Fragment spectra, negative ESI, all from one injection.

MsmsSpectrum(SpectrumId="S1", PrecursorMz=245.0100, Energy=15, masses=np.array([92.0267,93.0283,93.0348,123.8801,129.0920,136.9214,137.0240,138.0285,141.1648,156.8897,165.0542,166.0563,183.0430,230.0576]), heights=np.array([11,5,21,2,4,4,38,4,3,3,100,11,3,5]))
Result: Composition C9H9O6S-; not identified further. A better scan would help confirm this. Retention time: 253 s.

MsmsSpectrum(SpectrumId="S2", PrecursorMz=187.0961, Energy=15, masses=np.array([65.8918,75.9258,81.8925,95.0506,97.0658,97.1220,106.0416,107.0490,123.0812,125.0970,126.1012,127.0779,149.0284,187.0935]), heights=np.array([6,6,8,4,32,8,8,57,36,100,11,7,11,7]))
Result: C9H15O4-; most likely C9H16O4 as [M-H]-. No structure assigned. A better scan would help confirm this. Retention time: 254 s.
Fragment ions: 97.0658: C6H9O- (C3H6O3 lost); 107.0490: C7H7O- (C2H8O3 lost); 123.0812: C8H11O- (CH2O2 + H2O lost); 125.0970: C8H13O- (CH2O3 lost); 127.0779: C7H11O2- (C2H4O2 lost)
Ranked candidates for C9H16O4 [M-H]-: Azelaic acid, O=C(O)CCCCCCCC(=O)O 0.31; not listed 0.69

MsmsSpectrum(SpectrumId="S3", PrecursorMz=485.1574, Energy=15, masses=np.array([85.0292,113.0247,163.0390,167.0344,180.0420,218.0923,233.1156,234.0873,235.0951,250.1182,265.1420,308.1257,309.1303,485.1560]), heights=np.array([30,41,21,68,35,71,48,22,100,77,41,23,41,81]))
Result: No formula scored well. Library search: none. Retention time: 259 s.

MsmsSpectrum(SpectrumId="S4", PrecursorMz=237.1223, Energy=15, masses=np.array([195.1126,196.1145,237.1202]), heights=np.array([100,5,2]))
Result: C12H17N2O3-; most likely C12H18N2O3 as [M-H]-. No structure assigned. Retention time: 260 s.
Fragment ions: 195.1126: C10H15N2O2- (C2H2O lost)
Ranked candidates for C12H18N2O3 [M-H]-: CC(=O)NC(CCCCn1cccc1)C(=O)O (in silico) 0.20; not listed 0.80

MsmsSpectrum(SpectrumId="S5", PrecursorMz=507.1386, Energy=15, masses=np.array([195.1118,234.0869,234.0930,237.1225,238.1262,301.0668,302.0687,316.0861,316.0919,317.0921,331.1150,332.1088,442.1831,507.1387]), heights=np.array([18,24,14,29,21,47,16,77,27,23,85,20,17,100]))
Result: No formula scored well. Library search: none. Retention time: 260 s.

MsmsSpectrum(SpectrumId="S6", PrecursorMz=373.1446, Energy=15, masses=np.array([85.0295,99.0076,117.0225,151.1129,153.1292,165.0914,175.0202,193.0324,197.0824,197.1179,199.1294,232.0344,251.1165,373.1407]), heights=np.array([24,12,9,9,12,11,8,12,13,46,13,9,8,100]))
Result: No formula scored well. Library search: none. Retention time: 263 s.

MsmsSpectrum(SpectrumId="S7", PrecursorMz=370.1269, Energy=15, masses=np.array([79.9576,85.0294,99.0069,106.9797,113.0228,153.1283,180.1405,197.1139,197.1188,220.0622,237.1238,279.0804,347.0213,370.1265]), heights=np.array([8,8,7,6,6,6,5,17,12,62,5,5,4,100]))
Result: No formula scored well. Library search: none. Retention time: 264 s.

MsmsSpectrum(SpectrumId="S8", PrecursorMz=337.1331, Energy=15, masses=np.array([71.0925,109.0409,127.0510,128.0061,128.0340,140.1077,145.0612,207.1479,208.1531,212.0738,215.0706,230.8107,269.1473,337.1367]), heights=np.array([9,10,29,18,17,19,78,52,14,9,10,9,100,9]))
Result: No formula scored well. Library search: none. Retention time: 266 s.

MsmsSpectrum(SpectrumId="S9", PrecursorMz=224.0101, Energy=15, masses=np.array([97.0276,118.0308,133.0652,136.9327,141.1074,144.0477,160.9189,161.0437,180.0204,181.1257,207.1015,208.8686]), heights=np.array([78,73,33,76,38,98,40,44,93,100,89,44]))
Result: Composition C10H7ClNO3-; not identified further. A better scan would help confirm this. Some main peaks are unassigned, so the spectrum may be mixed. Retention time: 268 s.

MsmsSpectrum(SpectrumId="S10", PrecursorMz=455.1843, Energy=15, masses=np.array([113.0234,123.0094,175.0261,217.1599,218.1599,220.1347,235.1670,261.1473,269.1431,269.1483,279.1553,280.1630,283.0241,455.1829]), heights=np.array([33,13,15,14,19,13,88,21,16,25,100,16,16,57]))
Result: Neutral losses: C6H8O6 to 279.1553. Formula candidates: C24H27N2O7- (91% of fragment height); C21H31N2O7S- (95% of fragment height). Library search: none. Retention time: 269 s.

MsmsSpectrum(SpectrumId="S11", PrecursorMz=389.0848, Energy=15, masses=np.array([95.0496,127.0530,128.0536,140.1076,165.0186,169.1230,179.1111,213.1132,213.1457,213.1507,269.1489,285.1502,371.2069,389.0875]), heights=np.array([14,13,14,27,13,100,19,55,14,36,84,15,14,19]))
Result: Formula candidates: C15H21N2O6S2- (76% of fragment height). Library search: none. Retention time: 270 s.

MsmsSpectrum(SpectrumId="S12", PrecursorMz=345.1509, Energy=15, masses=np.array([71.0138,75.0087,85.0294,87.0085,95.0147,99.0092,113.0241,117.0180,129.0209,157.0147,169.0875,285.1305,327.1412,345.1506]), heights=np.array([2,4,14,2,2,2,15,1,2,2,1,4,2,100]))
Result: Neutral losses: H2O to 327.1412, C2H4O2 to 285.1305. Formula candidates: C11H25N2O10- (88% of fragment height). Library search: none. Retention time: 271 s.

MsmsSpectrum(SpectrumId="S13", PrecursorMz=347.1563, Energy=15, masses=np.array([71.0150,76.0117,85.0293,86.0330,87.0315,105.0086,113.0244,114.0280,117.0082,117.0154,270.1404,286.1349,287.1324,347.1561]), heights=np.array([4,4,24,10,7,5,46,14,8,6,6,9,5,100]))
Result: No formula scored well. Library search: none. Retention time: 276 s.

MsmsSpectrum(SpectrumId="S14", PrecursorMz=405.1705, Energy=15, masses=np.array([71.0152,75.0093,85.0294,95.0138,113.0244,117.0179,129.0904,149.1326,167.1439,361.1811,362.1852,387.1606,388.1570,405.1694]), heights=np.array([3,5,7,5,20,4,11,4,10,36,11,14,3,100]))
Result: Neutral losses: H2O to 387.1606, CO2 to 361.1811. No formula scored well. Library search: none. Retention time: 278 s.

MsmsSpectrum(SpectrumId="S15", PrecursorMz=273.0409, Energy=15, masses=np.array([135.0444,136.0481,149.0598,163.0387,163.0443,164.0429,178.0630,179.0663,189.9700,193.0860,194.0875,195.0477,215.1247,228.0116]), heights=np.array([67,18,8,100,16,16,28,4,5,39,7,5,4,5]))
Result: Neutral losses: SO3 to 193.0860. No formula scored well. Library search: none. Retention time: 284 s.

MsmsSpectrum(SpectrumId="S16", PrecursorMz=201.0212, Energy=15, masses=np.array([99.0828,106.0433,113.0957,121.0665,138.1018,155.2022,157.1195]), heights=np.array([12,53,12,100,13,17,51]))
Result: Ion formula probably C8H9O4S-. A better scan would help confirm this. Retention time: 285 s.
Fragment ions: 121.0665: C8H9O- (SO3 lost)
Ranked candidates for C8H10O4S [M-H]-: 4-ethylphenyl hydrogen sulfate, CCc1ccc(OS(=O)(=O)O)cc1 0.07; 3-ethylphenyl sulfate, CCc1cccc(OS(=O)(=O)O)c1 0.06; not listed 0.87

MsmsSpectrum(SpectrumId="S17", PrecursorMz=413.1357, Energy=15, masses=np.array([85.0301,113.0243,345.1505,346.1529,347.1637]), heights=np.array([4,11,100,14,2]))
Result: Ion formula probably C19H23O10-. What was isolated is the M+2 isotope of that ion. Retention time: 288 s.

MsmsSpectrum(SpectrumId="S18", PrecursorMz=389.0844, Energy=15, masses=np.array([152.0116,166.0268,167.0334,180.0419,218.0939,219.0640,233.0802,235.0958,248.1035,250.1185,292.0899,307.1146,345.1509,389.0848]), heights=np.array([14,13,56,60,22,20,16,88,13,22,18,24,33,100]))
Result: Formula candidates: C15H21N2O6S2- (87% of fragment height). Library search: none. Retention time: 290 s.

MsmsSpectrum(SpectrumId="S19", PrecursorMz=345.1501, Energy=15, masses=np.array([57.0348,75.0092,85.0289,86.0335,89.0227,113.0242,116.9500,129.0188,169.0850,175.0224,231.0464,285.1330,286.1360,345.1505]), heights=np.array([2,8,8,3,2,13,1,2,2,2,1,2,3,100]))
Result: No formula scored well. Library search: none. Retention time: 294 s.

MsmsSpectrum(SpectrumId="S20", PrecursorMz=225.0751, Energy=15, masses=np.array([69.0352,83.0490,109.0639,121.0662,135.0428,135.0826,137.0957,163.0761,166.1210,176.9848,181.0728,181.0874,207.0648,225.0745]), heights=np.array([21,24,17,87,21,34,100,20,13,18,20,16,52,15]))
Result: Ion formula probably C11H13O5-. A better scan would help confirm this. Retention time: 299 s.
Fragment ions: 69.0352: C4H5O- (C7H8O4 lost); 83.0490: C5H7O- (C6H6O4 lost); 121.0662: C8H9O- (C3H4O4 lost); 135.0826: C9H11O- (C2H2O4 lost); 163.0761: C10H11O2- (CH2O3 lost); 181.0874: C10H13O3- (CO2 lost); 207.0648: C11H11O4- (H2O lost); 225.0745: precursor
Ranked candidates for C11H14O5 [M-H]-: 4-hydroxy-3-propanoyl-5-propyl-3H-pyran-2,6-dione, CCCC1=C(O)C(C(=O)CC)C(=O)OC1=O 0.15; 4-Hydroxy-(3',4'-dihydroxyphenyl)-valeric acid, O=C(O)CCC(O)Cc1ccc(O)c(O)c1 0.08; 4-tert-butyl-2,3,6-trihydroxybenzoic acid, CC(C)(C)c1cc(O)c(C(=O)O)c(O)c1O 0.05; 5-(3,4,5-trihydroxyphenyl)pentanoic acid, O=C(O)CCCCc1cc(O)c(O)c(O)c1 0.04; not listed 0.68

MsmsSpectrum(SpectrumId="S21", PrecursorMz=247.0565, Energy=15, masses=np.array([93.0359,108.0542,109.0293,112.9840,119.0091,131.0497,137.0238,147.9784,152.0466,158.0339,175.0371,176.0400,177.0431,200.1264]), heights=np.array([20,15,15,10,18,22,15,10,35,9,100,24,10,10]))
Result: Ion formula probably C11H12NaO5-. This ion alone may not settle the call. Retention time: 300 s.
Fragment ions: 93.0359: C6H5O- (C5H7NaO4 lost); 109.0293: C6H5O2- (C5H7NaO3 lost); 131.0497: C9H7O- (C2H5NaO4 lost); 137.0238: C7H5O3- (C4H7NaO2 lost); 175.0371: C8H8NaO3- (C3H4O2 lost)

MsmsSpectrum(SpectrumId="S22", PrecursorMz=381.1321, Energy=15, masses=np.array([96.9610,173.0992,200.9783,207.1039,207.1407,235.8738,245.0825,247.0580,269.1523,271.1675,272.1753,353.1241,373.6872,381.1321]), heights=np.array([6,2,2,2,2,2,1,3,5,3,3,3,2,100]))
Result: Ion formula probably C16H26ClO8-. This ion alone may not settle the call. Retention time: 300 s.

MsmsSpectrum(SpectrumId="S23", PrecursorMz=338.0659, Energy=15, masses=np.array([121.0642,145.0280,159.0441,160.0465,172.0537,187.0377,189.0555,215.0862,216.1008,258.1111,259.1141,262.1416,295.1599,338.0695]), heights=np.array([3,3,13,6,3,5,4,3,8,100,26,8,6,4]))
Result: Neutral losses: SO3 to 258.1111. Formula candidates: C10H16N3O8S- (69% of fragment height). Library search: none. Retention time: 301 s.

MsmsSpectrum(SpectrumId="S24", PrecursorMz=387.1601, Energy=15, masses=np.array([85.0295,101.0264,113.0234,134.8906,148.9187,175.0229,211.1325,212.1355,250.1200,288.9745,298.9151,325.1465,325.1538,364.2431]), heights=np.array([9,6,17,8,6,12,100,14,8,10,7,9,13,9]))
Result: Formula candidates: C17H27N2O6S- (59% of fragment height). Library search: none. Retention time: 303 s.

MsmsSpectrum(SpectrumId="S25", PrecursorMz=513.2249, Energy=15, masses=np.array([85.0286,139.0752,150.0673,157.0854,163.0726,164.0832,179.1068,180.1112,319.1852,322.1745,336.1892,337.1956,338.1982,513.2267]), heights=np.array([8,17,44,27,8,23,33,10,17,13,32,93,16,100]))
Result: Neutral losses: C6H8O6 to 337.1956. No formula scored well. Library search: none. Retention time: 303 s.

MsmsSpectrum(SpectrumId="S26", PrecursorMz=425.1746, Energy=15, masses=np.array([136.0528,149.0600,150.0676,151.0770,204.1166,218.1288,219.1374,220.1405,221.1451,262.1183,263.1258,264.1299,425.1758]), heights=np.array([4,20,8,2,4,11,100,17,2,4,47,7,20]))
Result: Formula candidates: C22H26N4O3P- (97% of fragment height). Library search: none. Retention time: 308 s.

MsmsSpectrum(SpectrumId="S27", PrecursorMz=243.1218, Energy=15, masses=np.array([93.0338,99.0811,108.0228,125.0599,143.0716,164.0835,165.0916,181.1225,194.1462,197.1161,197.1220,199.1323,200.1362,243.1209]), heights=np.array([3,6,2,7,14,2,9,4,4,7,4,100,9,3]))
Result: Ion formula probably C12H19O5-. A better scan would help confirm this. Retention time: 309 s.

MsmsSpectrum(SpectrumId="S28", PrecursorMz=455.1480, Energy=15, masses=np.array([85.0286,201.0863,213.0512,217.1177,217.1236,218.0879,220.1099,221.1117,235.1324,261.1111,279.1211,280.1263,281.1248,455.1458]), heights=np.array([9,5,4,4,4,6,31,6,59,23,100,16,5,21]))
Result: Formula candidates: C20H27N2O8S- (88% of fragment height). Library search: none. Retention time: 312 s.

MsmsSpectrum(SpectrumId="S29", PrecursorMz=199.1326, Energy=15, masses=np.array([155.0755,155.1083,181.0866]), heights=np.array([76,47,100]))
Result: Composition C11H19O3-; not identified further. A better scan would help confirm this. Some main peaks are unassigned, so the spectrum may be mixed. Retention time: 313 s.

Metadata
MS platform: Waters SYNAPT G2-S
